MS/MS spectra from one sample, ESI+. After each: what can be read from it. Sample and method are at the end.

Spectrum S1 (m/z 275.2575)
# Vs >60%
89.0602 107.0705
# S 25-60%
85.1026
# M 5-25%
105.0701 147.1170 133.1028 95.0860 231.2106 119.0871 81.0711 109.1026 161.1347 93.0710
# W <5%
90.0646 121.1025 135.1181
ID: C16H35O3+; most likely C16H34O3 as [M+H]+. No structure assigned. This scan alone may not settle the call. Estimated probability 0.73. RT 335 s.
Ranked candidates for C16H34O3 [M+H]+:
  2-(2-dodecoxyethoxy)ethanol, CCCCCCCCCCCCOCCOCCO 0.35
  other 0.65

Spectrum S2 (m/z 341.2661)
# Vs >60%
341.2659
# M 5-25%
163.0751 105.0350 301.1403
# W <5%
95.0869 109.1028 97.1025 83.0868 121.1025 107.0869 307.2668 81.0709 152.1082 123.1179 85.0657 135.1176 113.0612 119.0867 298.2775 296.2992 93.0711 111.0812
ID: Low-mass fragments fit 135.1176 C10H15+, 123.1179 C9H15+, 119.0867 C9H11+, 85.0657 C5H9O+, 81.0709 C6H9+. RT 335 s.

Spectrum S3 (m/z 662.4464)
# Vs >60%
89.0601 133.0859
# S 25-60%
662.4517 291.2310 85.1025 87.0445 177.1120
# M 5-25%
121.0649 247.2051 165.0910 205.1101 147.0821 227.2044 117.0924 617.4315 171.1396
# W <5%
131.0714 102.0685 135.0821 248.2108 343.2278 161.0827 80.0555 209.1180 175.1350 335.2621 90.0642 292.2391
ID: [M+NH4]+ of C34H60O11; best candidate, uncertain: CCCCCCCCCc1ccc(OCCOCCOCCOCCOCCOCCOCCOCCOCCC(=O)O)cc1. Estimated probability 0.55. RT 335 s.
Ranked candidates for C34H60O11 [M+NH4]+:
  CCCCCCCCCc1ccc(OCCOCCOCCOCCOCCOCCOCCOCCOCCC(=O)O)cc1 0.55
  CCCCCCCCCc1ccc(OCCOCCOCCOCCOCCOCCOCCOCCOCC(=O)OC)cc1 0.05
  CCCCCCCCc1ccc(OCCOCCOCCOCCOCCOCCOCCOCCOCCOCC=O)cc1 0.03
  other 0.37

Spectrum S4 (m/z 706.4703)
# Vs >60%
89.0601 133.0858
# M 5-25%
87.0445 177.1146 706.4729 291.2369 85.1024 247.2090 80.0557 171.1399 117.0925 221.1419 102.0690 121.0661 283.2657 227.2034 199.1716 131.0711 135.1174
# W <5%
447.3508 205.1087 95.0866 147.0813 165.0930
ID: The ion is C36H68NO12+. This scan alone may not settle the call. Estimated probability 0.90. RT 336 s.

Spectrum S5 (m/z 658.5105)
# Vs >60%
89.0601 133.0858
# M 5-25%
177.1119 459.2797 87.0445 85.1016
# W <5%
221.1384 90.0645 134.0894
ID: C33H72NO11+; most likely C33H68O11 as [M+NH4]+. No structure assigned. Likely class: Organooxygen compounds. Estimated probability 0.77. RT 336 s.
Ranked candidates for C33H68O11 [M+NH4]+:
  C13-Alcohol-10-ethoxylate, CCCCCCCCCCCCCOCCOCCOCCOCCOCCOCCOCCOCCOCCOCCO 0.23
  CCCCCCCCCCCC(C)OCCOCCOCCOCCOCCOCCOCCOCCOCCOCCO 0.20
  CC(C)CCCCCCCCCCOCCOCCOCCOCCOCCOCCOCCOCCOCCOCCO 0.05
  other 0.52

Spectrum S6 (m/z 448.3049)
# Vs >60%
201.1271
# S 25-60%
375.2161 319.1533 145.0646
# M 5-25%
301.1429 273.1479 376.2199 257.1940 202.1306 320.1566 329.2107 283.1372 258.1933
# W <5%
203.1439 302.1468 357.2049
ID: Candidate ion formulas, none certain: C26H42NO5+, score 0.71. RT 337 s.

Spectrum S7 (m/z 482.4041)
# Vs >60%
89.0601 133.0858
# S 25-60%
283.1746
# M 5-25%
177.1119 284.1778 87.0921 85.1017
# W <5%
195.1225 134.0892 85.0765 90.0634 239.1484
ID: C25H56NO7+; most likely C25H52O7 as [M+NH4]+. No structure assigned. Likely class: Organooxygen compounds. Estimated probability 0.87. RT 339 s.
Ranked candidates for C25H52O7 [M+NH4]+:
  CCCCCCCCCCCCCOCCOCCOCCOCCOCCOCCO 0.27
  CCCCCCCCCCCC(C)OCCOCCOCCOCCOCCOCCO (in silico) 0.08
  other 0.65

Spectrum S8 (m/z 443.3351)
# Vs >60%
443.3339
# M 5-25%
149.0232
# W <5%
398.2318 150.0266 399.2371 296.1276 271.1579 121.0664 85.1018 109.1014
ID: The ion is C23H48NaO6+. This ion alone may not settle the call. RT 339 s.

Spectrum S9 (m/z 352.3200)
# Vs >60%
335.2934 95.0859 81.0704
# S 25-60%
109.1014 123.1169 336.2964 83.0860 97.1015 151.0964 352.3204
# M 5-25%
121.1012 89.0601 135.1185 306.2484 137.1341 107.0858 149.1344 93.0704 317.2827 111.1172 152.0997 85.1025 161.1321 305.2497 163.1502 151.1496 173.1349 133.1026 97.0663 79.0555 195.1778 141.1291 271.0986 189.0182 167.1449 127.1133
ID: The ion is C22H42NO2+. Estimated probability 1.00. RT 339 s.

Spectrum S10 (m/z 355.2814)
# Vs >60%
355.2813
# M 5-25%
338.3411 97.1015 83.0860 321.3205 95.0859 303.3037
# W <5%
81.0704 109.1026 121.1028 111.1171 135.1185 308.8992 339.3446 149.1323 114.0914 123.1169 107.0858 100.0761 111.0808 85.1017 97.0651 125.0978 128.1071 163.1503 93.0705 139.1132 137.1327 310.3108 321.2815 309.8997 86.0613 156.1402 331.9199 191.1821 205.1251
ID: Low-mass fragments fit 149.1323 C11H17+, 123.1169 C9H15+, 111.1171 C8H15+, 107.0858 C8H11+, 97.1015 C7H13+, 95.0859 C7H11+, 83.0860 C6H11+, 81.0704 C6H9+. RT 340 s.

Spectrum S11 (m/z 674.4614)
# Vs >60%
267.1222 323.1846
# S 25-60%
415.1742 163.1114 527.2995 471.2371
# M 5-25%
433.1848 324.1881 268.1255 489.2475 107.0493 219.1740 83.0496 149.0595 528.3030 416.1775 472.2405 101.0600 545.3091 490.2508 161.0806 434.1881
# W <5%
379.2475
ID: Likely CC(C)(C)c1cc(CCC(=O)OCC(CO)(CO)COC(=O)CCc2cc(C(C)(C)C)c(O)c(C(C)(C)C)c2)cc(C(C)(C)C)c1O (C39H60O8, [M+NH4]+). Likely class: Benzene and substituted derivatives. Estimated probability 0.76. RT 340 s.
Ranked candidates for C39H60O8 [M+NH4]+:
  CC(C)(C)c1cc(CCC(=O)OCC(CO)(CO)COC(=O)CCc2cc(C(C)(C)C)c(O)c(C(C)(C)C)c2)cc(C(C)(C)C)c1O 0.76
  other 0.24

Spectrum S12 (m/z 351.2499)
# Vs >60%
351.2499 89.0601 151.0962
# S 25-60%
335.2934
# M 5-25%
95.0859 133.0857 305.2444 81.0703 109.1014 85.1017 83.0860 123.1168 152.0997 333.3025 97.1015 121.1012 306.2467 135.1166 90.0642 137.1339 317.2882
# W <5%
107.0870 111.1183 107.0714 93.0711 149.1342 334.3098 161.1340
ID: C19H36NaO4+; most likely C19H36O4 as [M+Na]+. No structure assigned. Estimated probability 0.83. RT 341 s.

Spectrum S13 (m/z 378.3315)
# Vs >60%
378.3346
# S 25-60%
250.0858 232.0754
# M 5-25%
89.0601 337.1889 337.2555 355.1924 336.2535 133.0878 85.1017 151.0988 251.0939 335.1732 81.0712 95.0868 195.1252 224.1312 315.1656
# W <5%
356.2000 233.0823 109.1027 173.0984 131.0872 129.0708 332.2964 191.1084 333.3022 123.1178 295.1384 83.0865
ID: Ion formula probably C22H45NNaO2+. This ion alone may not settle the call. Some main peaks are unassigned, so the spectrum may be mixed. RT 342 s.

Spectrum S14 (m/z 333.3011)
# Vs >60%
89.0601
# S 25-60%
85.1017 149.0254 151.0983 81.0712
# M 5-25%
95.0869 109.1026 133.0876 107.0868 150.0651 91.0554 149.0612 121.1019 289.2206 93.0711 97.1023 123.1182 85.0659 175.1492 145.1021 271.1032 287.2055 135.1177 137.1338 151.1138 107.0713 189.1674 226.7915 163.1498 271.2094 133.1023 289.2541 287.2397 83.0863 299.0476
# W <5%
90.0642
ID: The ion is C19H41O4+. This scan alone may not settle the call. RT 343 s.

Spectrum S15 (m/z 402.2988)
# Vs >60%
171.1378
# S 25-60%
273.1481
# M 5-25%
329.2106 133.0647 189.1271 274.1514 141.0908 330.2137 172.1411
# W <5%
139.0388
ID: Candidate ion formulas, none certain: C25H40NO3+, score 0.88. If right, neutral C25H39NO3, [M+H]+. RT 343 s.

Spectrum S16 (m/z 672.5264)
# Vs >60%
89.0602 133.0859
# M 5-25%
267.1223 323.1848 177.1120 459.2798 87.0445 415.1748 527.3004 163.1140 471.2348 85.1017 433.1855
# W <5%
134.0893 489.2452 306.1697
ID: C34H74NO11+; most likely C34H70O11 as [M+NH4]+. No structure assigned. This scan alone may not settle the call. Estimated probability 0.71. RT 343 s.
Ranked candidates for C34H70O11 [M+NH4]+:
  CCCCCCCCCCCCCCOCCOCCOCCOCCOCCOCCOCCOCCOCCOCCO 0.29
  other 0.71

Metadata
Acquired on: Orbitrap (Q-Exactive)
Study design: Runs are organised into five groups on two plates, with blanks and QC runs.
Run type: blank
Accession: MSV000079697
